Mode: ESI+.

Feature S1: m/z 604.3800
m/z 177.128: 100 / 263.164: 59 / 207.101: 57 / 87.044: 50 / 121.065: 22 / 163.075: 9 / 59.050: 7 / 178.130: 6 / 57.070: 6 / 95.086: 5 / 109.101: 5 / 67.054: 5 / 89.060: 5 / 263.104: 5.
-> Low-mass fragments fit 121.065 C8H9O+, 95.086 C7H11+, 87.044 C4H7O2+, 59.050 C3H7O+, 57.070 C4H9+. Ranked ion formulas (unconfirmed): C29H54N3O10+ (score 0.16, explains 91%). RT 8.2 min.

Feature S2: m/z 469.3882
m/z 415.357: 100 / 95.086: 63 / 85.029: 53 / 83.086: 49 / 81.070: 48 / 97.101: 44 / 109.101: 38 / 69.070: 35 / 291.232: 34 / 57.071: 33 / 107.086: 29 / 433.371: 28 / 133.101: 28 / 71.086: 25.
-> Mass differences fit 3 H2O to 415.357. Ranked ion formulas (unconfirmed): C28H53O5+ (score 0.89, explains 91%). If right, neutral C28H52O5, [M+H]+. Under C28H53O5+: peaks explained: 415.357 C28H47O2+, 95.086 C7H11+, 85.029 C4H5O2+. RT 8.3 min.

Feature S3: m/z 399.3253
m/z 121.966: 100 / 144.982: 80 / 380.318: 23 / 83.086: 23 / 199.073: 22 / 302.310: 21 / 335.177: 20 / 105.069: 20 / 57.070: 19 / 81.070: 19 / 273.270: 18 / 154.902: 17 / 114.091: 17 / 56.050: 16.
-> Composition C27H43O2+; not identified further. A better scan would help confirm this. RT 8.3 min.

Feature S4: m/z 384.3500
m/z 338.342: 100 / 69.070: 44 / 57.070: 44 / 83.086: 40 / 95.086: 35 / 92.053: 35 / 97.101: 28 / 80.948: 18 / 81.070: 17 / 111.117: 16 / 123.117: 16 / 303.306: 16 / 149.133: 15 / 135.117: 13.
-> Low-mass fragments fit 97.101 C7H13+, 95.086 C7H11+, 83.086 C6H11+, 69.070 C5H9+, 57.070 C4H9+. RT 8.4 min.

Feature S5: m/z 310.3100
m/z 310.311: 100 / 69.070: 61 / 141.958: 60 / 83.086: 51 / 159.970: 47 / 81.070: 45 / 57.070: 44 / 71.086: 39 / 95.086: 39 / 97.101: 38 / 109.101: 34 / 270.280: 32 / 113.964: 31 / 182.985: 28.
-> Fragment formulas: 83.086 C6H11+, 81.070 C6H9+, 69.070 C5H9+, 57.070 C4H9+. Ion formula probably C20H40NO+. Confidence 0.79. RT 8.4 min.

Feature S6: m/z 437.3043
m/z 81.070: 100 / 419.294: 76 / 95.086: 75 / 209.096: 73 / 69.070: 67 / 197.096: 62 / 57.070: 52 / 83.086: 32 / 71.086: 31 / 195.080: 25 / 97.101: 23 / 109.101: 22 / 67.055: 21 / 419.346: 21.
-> Mass differences fit H2O to 419.294. Ion formula probably C29H41O3+. This spectrum alone may not be enough to confirm it. Confidence 0.56. RT 8.5 min.

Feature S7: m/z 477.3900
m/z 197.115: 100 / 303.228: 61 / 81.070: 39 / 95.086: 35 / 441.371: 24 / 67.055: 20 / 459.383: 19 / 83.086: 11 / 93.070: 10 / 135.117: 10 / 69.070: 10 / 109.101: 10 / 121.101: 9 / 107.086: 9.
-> Low-mass fragments fit 95.086 C7H11+, 93.070 C7H9+, 83.086 C6H11+, 81.070 C6H9+, 67.055 C5H7+. RT 8.5 min.

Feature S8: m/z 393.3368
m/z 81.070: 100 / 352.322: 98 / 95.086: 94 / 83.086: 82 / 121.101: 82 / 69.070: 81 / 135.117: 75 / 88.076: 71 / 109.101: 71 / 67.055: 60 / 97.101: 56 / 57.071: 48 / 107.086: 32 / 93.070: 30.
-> Fragments: 95.086 C7H11+, 83.086 C6H11+, 81.070 C6H9+. Tentatively the lipid MG 22:2 (C25H46O4, [M+H-H2O]+). Confidence 0.87. RT 8.5 min.

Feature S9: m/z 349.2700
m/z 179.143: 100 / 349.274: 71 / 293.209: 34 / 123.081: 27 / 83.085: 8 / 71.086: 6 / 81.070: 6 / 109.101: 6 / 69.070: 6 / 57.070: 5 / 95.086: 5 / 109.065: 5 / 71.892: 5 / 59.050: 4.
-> Low-mass fragments fit 123.081 C8H11O+, 109.101 C8H13+, 83.085 C6H11+, 81.070 C6H9+, 71.086 C5H11+. RT 8.6 min.

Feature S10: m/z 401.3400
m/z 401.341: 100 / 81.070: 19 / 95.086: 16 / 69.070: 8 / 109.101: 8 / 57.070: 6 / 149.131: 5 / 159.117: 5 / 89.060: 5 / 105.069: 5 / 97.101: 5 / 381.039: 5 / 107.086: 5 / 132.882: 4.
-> Tentatively 7-Oxocholesterol, CC(C)CCCC(C)C1CCC2C3C(=O)C=C4CC(O)CCC4(C)C3CCC12C or a related isomer (C27H44O2, [M+H]+). Likely class: Steroids and steroid derivatives. Confidence 0.60. RT 8.8 min.

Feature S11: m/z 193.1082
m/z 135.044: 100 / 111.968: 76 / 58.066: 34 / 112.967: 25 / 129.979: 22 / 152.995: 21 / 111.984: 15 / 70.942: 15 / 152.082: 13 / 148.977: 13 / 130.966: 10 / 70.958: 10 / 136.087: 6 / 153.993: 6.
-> Ion formula probably C9H13N4O+. This ion alone may not settle the call. Some main peaks are unassigned, so the spectrum may be mixed. RT 9.0 min.

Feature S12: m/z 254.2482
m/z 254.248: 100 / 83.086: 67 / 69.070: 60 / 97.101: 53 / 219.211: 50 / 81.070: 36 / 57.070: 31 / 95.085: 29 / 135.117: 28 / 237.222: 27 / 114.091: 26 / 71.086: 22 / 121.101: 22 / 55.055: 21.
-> Mass differences fit NH3 to 237.222, H2O + NH3 to 219.211. Ion C16H32NO+, likely [M+H]+ of C16H31NO; structure open. Likely class: Fatty Acyls. Confidence 0.75. RT 9.0 min.

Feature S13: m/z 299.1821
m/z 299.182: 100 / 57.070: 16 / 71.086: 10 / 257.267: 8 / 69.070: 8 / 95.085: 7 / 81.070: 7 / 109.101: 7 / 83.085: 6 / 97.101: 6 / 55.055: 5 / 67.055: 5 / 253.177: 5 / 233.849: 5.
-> Mass differences fit CH2O2 to 253.177. Low-mass fragments fit 95.085 C7H11+, 81.070 C6H9+, 71.086 C5H11+, 69.070 C5H9+, 57.070 C4H9+. RT 9.2 min.

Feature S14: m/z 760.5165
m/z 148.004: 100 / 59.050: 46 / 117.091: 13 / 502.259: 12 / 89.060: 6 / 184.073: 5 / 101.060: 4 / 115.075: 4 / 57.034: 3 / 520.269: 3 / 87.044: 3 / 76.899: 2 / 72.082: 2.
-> Low-mass fragments fit 117.091 C6H13O2+, 89.060 C4H9O2+, 59.050 C3H7O+. RT 9.2 min.

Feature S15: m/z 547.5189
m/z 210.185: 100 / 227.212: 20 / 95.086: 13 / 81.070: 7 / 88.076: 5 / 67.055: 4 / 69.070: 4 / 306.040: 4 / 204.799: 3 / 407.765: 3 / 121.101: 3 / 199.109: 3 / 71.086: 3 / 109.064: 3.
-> Ion formula probably C35H67N2O2+. A better scan would help confirm this. Confidence 0.72. RT 9.3 min.

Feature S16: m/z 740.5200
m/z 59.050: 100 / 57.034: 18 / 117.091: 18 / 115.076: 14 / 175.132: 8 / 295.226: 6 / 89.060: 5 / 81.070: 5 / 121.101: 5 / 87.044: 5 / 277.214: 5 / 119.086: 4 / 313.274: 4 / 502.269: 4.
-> Low-mass fragments fit 115.076 C6H11O2+, 89.060 C4H9O2+, 81.070 C6H9+, 59.050 C3H7O+, 57.034 C3H5O+. Ranked ion formulas (unconfirmed): C39H76NNaO8P+ (score 0.21, explains 89%). RT 9.5 min.

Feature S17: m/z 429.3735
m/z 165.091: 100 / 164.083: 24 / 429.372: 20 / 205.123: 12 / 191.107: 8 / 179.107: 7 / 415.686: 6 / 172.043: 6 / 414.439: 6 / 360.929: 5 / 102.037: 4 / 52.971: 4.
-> Peaks explained: 205.123 C13H17O2+, 191.107 C12H15O2+, 165.091 C10H13O2+. Ion formula probably C29H49O2+. Confidence 0.88. RT 9.7 min.

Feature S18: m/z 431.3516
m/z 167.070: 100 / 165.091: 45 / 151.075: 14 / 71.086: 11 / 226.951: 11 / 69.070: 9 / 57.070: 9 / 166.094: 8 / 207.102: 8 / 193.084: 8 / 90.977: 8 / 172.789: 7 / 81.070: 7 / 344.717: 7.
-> Main product ions: 167.070 C9H11O3+, 165.091 C10H13O2+, 151.075 C9H11O2+, 71.086 C5H11+, 69.070 C5H9+, 57.070 C4H9+. Ion formula probably C28H47O3+. Confidence 0.68. RT 9.8 min.
Ranked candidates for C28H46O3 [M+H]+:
  CC(=CCC1=C(O)C(C)=C(C)C(=O)C1=O)CCCC(C)CCCC(C)CCCC(C)C: 24%
  CC1=C(C)C2=C(CCC(C)(CCCC(C)CCCC(C)CCCC(C)C)O2)C(=O)C1=O: 16%
  COC1=C(CC=C(C)CCCC(C)CCCC(C)CCCC(C)C)C(=O)C(C)=CC1=O: 4%
  none of these: 56%

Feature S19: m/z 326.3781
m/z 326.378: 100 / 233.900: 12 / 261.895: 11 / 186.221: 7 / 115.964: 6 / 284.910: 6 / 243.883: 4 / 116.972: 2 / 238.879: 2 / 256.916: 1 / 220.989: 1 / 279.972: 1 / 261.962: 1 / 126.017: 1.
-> Ion formula probably C22H48N+. RT 10.0 min.

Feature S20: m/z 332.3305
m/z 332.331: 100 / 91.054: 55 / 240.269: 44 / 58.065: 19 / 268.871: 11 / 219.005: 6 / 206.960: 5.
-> Peaks explained: 240.269 C16H34N+, 91.054 C7H7+, 58.065 C3H8N+. Tentatively Benzyl-dimethyl-tetradecylammonium, CCCCCCCCCCCCCC[N+](C)(C)Cc1ccccc1 or a related isomer (C23H42N, [M]+). Likely class: Benzene and substituted derivatives. Confidence 0.52. RT 10.0 min.
Ranked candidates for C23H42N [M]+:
  Benzyl-dimethyl-tetradecylammonium, CCCCCCCCCCCCCC[N+](C)(C)Cc1ccccc1: 52%
  none of these: 48%

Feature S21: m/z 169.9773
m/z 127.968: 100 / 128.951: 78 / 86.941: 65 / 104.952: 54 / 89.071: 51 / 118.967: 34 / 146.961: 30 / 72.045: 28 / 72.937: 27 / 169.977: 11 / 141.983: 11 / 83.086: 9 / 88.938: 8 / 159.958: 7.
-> Reads as inorganic or metal-containing ion. Confidence 0.80. RT 10.3 min.

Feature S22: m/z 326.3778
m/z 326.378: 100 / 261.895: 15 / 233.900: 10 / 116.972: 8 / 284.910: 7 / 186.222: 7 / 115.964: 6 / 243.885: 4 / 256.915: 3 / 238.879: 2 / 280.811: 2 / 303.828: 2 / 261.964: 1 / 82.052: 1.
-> Ion formula probably C22H48N+. RT 10.5 min.

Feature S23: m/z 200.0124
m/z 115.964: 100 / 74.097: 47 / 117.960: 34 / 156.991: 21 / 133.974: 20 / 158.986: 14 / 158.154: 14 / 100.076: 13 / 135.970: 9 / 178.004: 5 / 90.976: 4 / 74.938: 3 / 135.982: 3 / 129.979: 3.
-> Reads as inorganic or metal-containing ion. Confidence 0.80. RT 11.1 min.

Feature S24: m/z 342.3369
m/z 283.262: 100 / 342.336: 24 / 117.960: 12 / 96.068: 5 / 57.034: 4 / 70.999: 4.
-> Composition C21H44NO2+; not identified further. RT 11.4 min.

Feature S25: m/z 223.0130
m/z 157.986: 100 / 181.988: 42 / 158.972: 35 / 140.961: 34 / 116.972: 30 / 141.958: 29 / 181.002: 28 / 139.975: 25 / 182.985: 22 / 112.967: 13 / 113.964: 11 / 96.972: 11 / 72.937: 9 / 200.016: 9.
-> Reads as inorganic or metal-containing ion. Confidence 0.80. RT 11.4 min.

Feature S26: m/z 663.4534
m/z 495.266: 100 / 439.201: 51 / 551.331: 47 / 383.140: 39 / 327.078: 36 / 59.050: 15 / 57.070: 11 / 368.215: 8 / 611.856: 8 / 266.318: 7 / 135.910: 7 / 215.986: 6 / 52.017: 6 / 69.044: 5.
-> Fragment formulas: 495.266 C30H40O4P+, 383.140 C22H24O4P+. Likely Tris(2,4-di-tert-butylphenyl)phosphate, CC(C)(C)c1ccc(OP(=O)(Oc2ccc(C(C)(C)C)cc2C(C)(C)C)Oc2ccc(C(C)(C)C)cc2C(C)(C)C)c(C(C)(C)C)c1 or a close isomer (C42H63O4P, [M+H]+). Likely class: Organic phosphoric acids and derivatives. Confidence 0.80. RT 11.4 min.
Ranked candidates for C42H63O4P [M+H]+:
  Tris(2,4-di-tert-butylphenyl)phosphate, CC(C)(C)c1ccc(OP(=O)(Oc2ccc(C(C)(C)C)cc2C(C)(C)C)Oc2ccc(C(C)(C)C)cc2C(C)(C)C)c(C(C)(C)C)c1: 41%
  tris(3,5-ditert-butylphenyl) phosphate, CC(C)(C)c1cc(OP(=O)(Oc2cc(C(C)(C)C)cc(C(C)(C)C)c2)Oc2cc(C(C)(C)C)cc(C(C)(C)C)c2)cc(C(C)(C)C)c1: 3%
  none of these: 56%

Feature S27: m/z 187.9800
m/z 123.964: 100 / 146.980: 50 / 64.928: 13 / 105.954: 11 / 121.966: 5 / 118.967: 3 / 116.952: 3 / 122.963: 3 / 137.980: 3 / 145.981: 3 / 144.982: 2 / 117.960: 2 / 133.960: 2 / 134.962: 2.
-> Reads as inorganic or metal-containing ion. Confidence 0.80. RT 11.5 min.

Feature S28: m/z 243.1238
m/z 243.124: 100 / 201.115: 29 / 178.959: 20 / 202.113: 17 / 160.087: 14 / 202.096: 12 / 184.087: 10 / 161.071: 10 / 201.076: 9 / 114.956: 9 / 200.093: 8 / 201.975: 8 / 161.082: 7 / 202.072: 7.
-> Mass differences fit C3H6 to 201.076. Fragment formulas: 201.076 C10H9N4O+, 184.087 C11H10N3+, 161.082 C8H9N4+, 161.071 C9H9N2O+, 160.087 C9H10N3+. Ion formula probably C13H15N4O+. RT 11.7 min.

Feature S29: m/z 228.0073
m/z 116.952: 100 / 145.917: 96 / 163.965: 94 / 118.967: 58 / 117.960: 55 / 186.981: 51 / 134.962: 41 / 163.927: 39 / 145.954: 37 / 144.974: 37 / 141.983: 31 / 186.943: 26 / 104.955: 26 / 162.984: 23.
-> Reads as inorganic or metal-containing ion. Confidence 0.80. RT 11.9 min.

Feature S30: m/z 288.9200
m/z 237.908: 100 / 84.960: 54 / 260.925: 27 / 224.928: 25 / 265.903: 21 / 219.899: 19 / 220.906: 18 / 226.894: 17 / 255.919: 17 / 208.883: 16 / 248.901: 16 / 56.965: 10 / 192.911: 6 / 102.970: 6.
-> Reads as inorganic or metal-containing ion. Confidence 0.80. RT 12.2 min.

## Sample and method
Organism or sample type: Mus musculus
Mass spectrometer: Q Exactive
This injection: method: C18 reverse phase, positive mode, Q Exactive; health: healthy; treatment: control (no sleep deprivation); strain: C57BL/6N; material: serum; extract: methanol-water (4:1)
Project: ONR Primary - plasma
Tags: sleep, GNPS, plasma, metabolomics
Accession: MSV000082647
